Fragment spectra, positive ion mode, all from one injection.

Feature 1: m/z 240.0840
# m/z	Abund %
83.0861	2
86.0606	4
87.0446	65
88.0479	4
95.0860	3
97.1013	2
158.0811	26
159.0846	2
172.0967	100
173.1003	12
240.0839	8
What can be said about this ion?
Fragments with one fitting formula: 172.0967 C8H14NO3+, 158.0811 C7H12NO3+, 87.0446 C4H7O2+. Tentative formulas, best first: C9H15NNaO5+ (score 0.19, explains 73%). RT 235 s.

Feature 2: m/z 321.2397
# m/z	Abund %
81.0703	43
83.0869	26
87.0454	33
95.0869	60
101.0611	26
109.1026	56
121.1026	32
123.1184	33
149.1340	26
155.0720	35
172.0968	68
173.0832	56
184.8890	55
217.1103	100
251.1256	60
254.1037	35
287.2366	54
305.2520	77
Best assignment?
Fragments with one fitting formula: 81.0703 C6H9+. RT 239 s.

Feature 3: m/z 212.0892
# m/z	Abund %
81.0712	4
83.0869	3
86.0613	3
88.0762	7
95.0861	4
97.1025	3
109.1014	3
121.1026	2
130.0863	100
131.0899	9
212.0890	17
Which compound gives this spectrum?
Likely formula C8H15NO4 ([M+Na]+, ion C8H15NNaO4+). RT 232 s.
Annotated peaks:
  m/z 88.0762 C4H10NO+
  m/z 95.0861 C7H11+
  m/z 130.0863 C6H12NO2+ loss of C2H3NaO2
  m/z 212.0890 C8H15NNaO4+ precursor
Possible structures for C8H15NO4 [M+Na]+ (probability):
  CC(=O)OCCN(CCO)C(C)=O (in silico) (0.15)
  other (0.85)

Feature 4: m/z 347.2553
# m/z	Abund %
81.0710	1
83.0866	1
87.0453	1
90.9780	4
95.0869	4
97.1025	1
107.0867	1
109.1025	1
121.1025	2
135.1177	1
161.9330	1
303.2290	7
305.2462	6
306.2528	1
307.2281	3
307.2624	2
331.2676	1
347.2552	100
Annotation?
Ion formula probably C20H36NaO3+. RT 233 s.

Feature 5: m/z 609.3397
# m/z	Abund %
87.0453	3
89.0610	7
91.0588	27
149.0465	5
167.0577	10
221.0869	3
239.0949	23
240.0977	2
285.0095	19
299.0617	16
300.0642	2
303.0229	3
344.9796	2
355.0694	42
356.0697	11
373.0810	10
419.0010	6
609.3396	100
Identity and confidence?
Reads as siloxane background ion. RT 239 s.

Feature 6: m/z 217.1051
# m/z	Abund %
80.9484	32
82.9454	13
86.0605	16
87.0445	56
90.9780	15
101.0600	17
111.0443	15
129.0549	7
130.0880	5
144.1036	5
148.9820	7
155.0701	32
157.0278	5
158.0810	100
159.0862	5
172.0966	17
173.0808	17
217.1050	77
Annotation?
Fragments with one fitting formula: 173.0808 C8H13O4+, 172.0966 C8H14NO3+, 158.0810 C7H12NO3+, 155.0701 C8H11O3+, 86.0605 C4H8NO+. RT 243 s.

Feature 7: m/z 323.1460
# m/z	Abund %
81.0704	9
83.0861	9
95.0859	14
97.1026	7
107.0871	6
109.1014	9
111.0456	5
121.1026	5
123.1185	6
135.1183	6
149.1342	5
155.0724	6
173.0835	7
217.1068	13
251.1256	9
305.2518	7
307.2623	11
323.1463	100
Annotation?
Fragments with one fitting formula: 109.1014 C8H13+, 95.0859 C7H11+, 83.0861 C6H11+, 81.0704 C6H9+. RT 235 s.

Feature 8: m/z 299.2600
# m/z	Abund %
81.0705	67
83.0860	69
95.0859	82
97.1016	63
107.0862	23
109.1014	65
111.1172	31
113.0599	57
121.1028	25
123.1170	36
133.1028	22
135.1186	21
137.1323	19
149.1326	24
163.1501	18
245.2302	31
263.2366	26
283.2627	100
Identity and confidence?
Fragments with one fitting formula: 123.1170 C9H15+, 113.0599 C6H9O2+, 111.1172 C8H15+, 109.1014 C8H13+, 97.1016 C7H13+, 95.0859 C7H11+, 83.0860 C6H11+, 81.0705 C6H9+. RT 236 s.

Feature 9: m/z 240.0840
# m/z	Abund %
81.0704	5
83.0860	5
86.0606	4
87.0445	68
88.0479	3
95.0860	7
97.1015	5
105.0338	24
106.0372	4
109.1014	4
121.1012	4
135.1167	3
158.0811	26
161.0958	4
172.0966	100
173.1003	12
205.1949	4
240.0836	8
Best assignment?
Fragments with one fitting formula: 172.0966 C8H14NO3+, 158.0811 C7H12NO3+, 87.0445 C4H7O2+, 83.0860 C6H11+, 81.0704 C6H9+. Tentative formulas, best first: C9H15NNaO5+ (score 0.20, explains 73%). RT 223 s.

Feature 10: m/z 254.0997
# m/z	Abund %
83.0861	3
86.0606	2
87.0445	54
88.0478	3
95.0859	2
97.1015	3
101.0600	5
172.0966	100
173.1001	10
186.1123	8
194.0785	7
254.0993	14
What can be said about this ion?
Tentatively 2-[acetyl(2-acetyloxyethyl)amino]ethyl acetate, CC(=O)OCCN(CCOC(C)=O)C(C)=O (C10H17NO5, [M+Na]+). Likely class: Carboxylic acids and derivatives. RT 237 s.
Annotated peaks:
  m/z 87.0445 C4H7O2+
  m/z 101.0600 C5H9O2+
  m/z 172.0966 C8H14NO3+ loss of C2H3NaO2
  m/z 186.1123 C9H16NO3+ loss of CHNaO2
  m/z 194.0785 C8H13NNaO3+ loss of C2H4O2
  m/z 254.0993 C10H17NNaO5+ precursor
Possible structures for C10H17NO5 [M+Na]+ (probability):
  2-[acetyl(2-acetyloxyethyl)amino]ethyl acetate, CC(=O)OCCN(CCOC(C)=O)C(C)=O (0.65)
  other (0.35)

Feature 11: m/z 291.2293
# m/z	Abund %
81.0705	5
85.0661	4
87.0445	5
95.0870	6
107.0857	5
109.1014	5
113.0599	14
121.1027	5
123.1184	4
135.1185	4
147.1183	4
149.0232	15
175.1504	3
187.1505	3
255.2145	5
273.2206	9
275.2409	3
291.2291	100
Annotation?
Ion formula C17H32NaO2+; adduct and structure open. Another ion of the same compound would help confirm this. RT 225 s.

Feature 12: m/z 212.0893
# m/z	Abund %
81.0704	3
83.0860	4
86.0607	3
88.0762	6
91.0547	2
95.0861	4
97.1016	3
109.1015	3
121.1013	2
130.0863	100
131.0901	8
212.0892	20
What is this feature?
Likely formula C8H15NO4 ([M+Na]+, ion C8H15NNaO4+). RT 239 s.
Annotated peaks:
  m/z 88.0762 C4H10NO+
  m/z 95.0861 C7H11+
  m/z 130.0863 C6H12NO2+ loss of C2H3NaO2
  m/z 212.0892 C8H15NNaO4+ precursor
Possible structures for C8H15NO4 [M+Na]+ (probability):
  CC(=O)OCCN(CCO)C(C)=O (in silico) (0.15)
  other (0.85)

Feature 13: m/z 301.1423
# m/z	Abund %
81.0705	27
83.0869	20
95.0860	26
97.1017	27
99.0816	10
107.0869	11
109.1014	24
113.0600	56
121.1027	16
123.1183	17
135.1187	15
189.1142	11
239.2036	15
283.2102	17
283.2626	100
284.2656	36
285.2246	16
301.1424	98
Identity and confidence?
Fragments with one fitting formula: 113.0600 C6H9O2+, 109.1014 C8H13+, 97.1017 C7H13+, 95.0860 C7H11+, 81.0705 C6H9+. RT 241 s.

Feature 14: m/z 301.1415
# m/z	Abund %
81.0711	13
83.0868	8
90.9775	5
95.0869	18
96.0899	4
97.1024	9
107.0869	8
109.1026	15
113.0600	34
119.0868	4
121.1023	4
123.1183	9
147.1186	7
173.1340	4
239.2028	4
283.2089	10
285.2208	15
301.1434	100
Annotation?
Fragments with one fitting formula: 113.0600 C6H9O2+. RT 229 s.

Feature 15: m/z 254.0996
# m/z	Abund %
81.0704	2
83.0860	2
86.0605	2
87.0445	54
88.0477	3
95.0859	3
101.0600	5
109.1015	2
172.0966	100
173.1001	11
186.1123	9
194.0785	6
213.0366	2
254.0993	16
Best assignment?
Tentatively 2-[acetyl(2-acetyloxyethyl)amino]ethyl acetate, CC(=O)OCCN(CCOC(C)=O)C(C)=O (C10H17NO5, [M+Na]+). Likely class: Carboxylic acids and derivatives. RT 230 s.
Annotated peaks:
  m/z 87.0445 C4H7O2+
  m/z 101.0600 C5H9O2+
  m/z 172.0966 C8H14NO3+ loss of C2H3NaO2
  m/z 186.1123 C9H16NO3+ loss of CHNaO2
  m/z 194.0785 C8H13NNaO3+ loss of C2H4O2
  m/z 254.0993 C10H17NNaO5+ precursor
Possible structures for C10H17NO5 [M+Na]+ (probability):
  2-[acetyl(2-acetyloxyethyl)amino]ethyl acetate, CC(=O)OCCN(CCOC(C)=O)C(C)=O (0.65)
  other (0.35)

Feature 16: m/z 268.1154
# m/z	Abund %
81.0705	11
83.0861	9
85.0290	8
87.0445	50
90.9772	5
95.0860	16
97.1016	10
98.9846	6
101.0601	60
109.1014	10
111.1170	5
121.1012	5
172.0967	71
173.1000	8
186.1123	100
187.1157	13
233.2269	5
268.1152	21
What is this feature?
Fragments with one fitting formula: 172.0967 C8H14NO3+, 111.1170 C8H15+, 109.1014 C8H13+, 101.0601 C5H9O2+, 97.1016 C7H13+, 95.0860 C7H11+, 87.0445 C4H7O2+, 85.0290 C4H5O2+, 83.0861 C6H11+. Tentative formulas, best first: C11H19NNaO5+ (score 0.10, explains 79%). RT 238 s.

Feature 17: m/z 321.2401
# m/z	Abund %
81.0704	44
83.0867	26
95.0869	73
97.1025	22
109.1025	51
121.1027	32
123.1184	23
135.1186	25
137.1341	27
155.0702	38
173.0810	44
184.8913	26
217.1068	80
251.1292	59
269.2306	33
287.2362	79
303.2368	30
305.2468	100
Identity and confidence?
Fragments with one fitting formula: 81.0704 C6H9+. RT 234 s.

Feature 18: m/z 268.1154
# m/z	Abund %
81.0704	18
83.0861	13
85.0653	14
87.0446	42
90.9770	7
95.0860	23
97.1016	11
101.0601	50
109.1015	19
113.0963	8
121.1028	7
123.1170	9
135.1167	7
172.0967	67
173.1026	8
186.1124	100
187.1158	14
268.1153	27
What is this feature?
Fragments with one fitting formula: 172.0967 C8H14NO3+, 113.0963 C7H13O+, 109.1015 C8H13+, 101.0601 C5H9O2+, 97.1016 C7H13+, 95.0860 C7H11+, 87.0446 C4H7O2+, 85.0653 C5H9O+, 83.0861 C6H11+, 81.0704 C6H9+. Tentative formulas, best first: C11H17F3NO3+ (score 0.16, explains 86%). RT 232 s.

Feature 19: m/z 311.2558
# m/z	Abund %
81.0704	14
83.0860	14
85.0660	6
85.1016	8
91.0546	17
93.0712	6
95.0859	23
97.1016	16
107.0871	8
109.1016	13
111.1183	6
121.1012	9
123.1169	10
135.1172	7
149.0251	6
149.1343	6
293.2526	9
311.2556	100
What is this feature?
Fragments with one fitting formula: 109.1016 C8H13+, 97.1016 C7H13+, 95.0859 C7H11+, 91.0546 C7H7+, 85.1016 C6H13+, 83.0860 C6H11+, 81.0704 C6H9+. Possible markers: 91.0546 (benzyl or tropylium). RT 234 s.

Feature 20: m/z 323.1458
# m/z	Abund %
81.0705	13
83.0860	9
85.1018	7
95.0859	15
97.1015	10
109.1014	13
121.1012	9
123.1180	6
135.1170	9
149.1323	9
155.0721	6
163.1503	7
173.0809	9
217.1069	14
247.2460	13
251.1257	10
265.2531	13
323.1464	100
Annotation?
Fragments with one fitting formula: 173.0809 C8H13O4+, 149.1323 C11H17+, 135.1170 C10H15+, 121.1012 C9H13+, 109.1014 C8H13+, 97.1015 C7H13+, 95.0859 C7H11+, 83.0860 C6H11+, 81.0705 C6H9+. RT 243 s.

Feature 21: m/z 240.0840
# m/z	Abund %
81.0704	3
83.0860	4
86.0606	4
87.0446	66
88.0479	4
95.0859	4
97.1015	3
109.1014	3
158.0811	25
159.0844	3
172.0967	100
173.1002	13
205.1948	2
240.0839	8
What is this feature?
Fragments with one fitting formula: 172.0967 C8H14NO3+, 158.0811 C7H12NO3+, 87.0446 C4H7O2+. Tentative formulas, best first: C9H15NNaO5+ (score 0.19, explains 76%). RT 229 s.

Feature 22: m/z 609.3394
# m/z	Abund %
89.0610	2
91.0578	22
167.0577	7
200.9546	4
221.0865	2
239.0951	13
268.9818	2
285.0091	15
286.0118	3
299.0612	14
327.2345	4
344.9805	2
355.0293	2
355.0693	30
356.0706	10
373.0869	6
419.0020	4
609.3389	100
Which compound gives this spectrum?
Reads as siloxane background ion. RT 232 s.

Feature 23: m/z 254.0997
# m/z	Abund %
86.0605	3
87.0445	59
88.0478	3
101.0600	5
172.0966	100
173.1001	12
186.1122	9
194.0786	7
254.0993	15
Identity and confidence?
Tentatively 2-[acetyl(2-acetyloxyethyl)amino]ethyl acetate, CC(=O)OCCN(CCOC(C)=O)C(C)=O (C10H17NO5, [M+Na]+). RT 243 s.
Annotated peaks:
  m/z 87.0445 C4H7O2+
  m/z 101.0600 C5H9O2+
  m/z 172.0966 C8H14NO3+ loss of C2H3NaO2
  m/z 186.1122 C9H16NO3+ loss of CHNaO2
  m/z 194.0786 C8H13NNaO3+ loss of C2H4O2
  m/z 254.0993 C10H17NNaO5+ precursor
Possible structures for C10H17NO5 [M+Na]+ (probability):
  2-[acetyl(2-acetyloxyethyl)amino]ethyl acetate, CC(=O)OCCN(CCOC(C)=O)C(C)=O (0.65)
  other (0.35)

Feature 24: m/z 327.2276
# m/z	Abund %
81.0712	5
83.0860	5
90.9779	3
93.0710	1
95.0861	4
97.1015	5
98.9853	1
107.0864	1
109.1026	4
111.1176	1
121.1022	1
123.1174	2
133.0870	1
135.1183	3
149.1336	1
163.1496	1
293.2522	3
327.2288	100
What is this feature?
Ion formula probably C17H31N2O4+. RT 238 s.

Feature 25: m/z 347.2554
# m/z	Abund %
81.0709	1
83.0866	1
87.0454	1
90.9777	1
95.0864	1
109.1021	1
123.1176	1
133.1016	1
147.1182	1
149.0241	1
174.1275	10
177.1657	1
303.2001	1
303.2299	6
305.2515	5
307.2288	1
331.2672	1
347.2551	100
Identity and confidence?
Ion formula probably C20H36NaO3+. Another ion of the same compound would help confirm this. RT 227 s.

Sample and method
Mass spectrometer: Q-Exactive
Preparation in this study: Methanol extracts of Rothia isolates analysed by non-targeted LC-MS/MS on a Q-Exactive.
Sample metadata: extract: methanol; run type: medium control
Dataset: Rothia Isolates
MassIVE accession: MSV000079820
